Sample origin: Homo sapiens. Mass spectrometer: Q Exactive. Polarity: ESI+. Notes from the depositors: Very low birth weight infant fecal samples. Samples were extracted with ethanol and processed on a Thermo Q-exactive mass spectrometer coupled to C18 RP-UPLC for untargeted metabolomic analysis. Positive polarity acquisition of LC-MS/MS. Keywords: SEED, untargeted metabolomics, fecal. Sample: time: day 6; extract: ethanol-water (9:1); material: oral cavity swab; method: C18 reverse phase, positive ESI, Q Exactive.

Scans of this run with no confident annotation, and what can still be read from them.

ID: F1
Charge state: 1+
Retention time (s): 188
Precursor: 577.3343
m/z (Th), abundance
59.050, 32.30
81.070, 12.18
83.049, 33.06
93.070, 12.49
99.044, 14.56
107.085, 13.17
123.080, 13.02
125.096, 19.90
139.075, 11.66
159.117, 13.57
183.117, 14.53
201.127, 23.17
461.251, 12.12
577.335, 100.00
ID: The ion is C32H49O9+. A better scan would help confirm this.
Peaks: 59.050 C3H7O+; 81.070 C6H9+; 83.049 C5H7O+; 93.070 C7H9+; 99.044 C5H7O2+; 107.085 C8H11+; 123.080 C8H11O+; 125.096 C8H13O+; 139.075 C8H11O2+; 159.117 C12H15+; 183.117 C14H15+; 201.127 C14H17O+; 461.251 C26H37O7+; 577.335 precursor

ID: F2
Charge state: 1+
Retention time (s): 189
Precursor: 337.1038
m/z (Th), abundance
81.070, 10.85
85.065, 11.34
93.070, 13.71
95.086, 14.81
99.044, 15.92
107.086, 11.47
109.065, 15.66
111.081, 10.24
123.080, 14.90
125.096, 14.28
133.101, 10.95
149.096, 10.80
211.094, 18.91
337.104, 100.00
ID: Best ion formula, uncertain: C15H22KO6+.
Peaks: 81.070 C6H9+; 85.065 C5H9O+; 93.070 C7H9+; 95.086 C7H11+; 99.044 C5H7O2+; 107.086 C8H11+; 109.065 C7H9O+; 111.081 C7H11O+; 123.080 C8H11O+; 125.096 C8H13O+; 133.101 C10H13+; 149.096 C10H13O+; 337.104 precursor

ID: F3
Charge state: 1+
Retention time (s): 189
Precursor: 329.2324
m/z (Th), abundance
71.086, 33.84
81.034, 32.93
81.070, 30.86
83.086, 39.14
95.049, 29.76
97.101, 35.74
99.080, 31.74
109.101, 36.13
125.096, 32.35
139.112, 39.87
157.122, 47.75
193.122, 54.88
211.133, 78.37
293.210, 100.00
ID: Ion C18H33O5+, likely [M+H]+ of C18H32O5; structure open.
Peaks: 71.086 C5H11+; 81.034 C5H5O+; 81.070 C6H9+; 83.086 C6H11+; 95.049 C6H7O+; 97.101 C7H13+; 99.080 C6H11O+; 109.101 C8H13+; 125.096 C8H13O+; 139.112 C9H15O+; 157.122 C9H17O2+; 211.133 C12H19O3+; 293.210 C18H29O3+ loss of 2 H2O

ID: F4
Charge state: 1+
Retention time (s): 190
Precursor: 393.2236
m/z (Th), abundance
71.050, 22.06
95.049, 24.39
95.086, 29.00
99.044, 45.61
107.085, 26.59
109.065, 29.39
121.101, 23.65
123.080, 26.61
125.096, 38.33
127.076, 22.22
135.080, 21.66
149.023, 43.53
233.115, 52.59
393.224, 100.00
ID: Small ions: 121.101 C9H13+, 107.085 C8H11+, 95.086 C7H11+.

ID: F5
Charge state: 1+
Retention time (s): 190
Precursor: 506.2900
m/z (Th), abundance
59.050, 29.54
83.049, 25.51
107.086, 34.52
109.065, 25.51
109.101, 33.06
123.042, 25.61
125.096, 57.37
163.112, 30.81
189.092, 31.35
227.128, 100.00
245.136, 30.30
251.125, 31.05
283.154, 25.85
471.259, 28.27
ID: Small ions: 109.101 C8H13+, 107.086 C8H11+, 59.050 C3H7O+.

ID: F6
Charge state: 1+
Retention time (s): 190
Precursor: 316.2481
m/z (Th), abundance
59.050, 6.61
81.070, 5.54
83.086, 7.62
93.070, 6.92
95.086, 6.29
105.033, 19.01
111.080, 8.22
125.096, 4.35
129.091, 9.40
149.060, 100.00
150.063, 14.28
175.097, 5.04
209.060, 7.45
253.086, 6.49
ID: The ion is C17H34NO4+. A better scan would help confirm this.
Peaks: 59.050 C3H7O+; 81.070 C6H9+; 83.086 C6H11+; 93.070 C7H9+; 95.086 C7H11+; 105.033 C7H5O+; 111.080 C7H11O+; 125.096 C8H13O+; 129.091 C7H13O2+; 149.060 C9H9O2+; 175.097 C8H15O4+

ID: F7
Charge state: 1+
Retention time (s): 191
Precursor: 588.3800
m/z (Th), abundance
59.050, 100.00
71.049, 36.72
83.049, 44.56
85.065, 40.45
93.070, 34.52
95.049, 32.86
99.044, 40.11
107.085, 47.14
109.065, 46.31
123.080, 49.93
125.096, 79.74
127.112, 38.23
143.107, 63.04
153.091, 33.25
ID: Small ions: 107.085 C8H11+, 93.070 C7H9+, 59.050 C3H7O+. Formula candidates: C34H55NO5P+ 0.14.

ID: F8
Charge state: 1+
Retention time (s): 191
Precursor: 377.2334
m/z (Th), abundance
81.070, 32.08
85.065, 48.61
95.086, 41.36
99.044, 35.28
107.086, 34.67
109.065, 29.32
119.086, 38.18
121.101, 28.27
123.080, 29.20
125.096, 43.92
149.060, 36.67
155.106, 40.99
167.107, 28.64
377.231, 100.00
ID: Ion C22H33O5+, likely [M+H]+ of C22H32O5; structure open.
Peaks: 81.070 C6H9+; 85.065 C5H9O+; 95.086 C7H11+; 99.044 C5H7O2+; 107.086 C8H11+; 109.065 C7H9O+; 119.086 C9H11+; 121.101 C9H13+; 123.080 C8H11O+; 125.096 C8H13O+; 149.060 C9H9O2+; 155.106 C9H15O2+; 167.107 C10H15O2+; 377.231 precursor
